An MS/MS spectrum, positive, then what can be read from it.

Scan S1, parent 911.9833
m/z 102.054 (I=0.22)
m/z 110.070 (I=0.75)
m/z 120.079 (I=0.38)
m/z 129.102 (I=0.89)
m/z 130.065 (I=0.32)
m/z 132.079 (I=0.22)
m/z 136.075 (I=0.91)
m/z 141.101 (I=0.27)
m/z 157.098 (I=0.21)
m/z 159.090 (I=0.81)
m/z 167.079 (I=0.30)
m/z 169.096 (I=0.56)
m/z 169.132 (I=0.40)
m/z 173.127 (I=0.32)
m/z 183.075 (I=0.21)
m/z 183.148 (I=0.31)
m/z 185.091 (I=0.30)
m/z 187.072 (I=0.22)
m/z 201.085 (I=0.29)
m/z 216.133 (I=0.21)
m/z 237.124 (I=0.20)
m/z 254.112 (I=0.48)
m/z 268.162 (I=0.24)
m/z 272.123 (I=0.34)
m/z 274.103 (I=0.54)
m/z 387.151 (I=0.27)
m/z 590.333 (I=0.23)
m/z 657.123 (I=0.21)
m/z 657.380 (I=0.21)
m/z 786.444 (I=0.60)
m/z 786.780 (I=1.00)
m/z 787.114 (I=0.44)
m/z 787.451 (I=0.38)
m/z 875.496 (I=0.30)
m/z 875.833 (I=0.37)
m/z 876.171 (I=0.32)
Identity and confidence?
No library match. Formula: undetermined. By mass alone: 130.065 C9H8N+, 102.054 C4H8NO2+. Commonly read as 130.065 (indole methylene), though other structures fit. It comes off at 381 s.

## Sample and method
Sample origin: Mus musculus
Mass spectrometer: maXis
Preparation in this study: Aqueous and organic extraction fractions; LC-MS on a Bruker maXis QTOF.
Study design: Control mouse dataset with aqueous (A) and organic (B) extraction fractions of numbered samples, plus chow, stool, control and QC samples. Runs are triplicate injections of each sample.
Extract: aqueous
Project: Mouse dataset
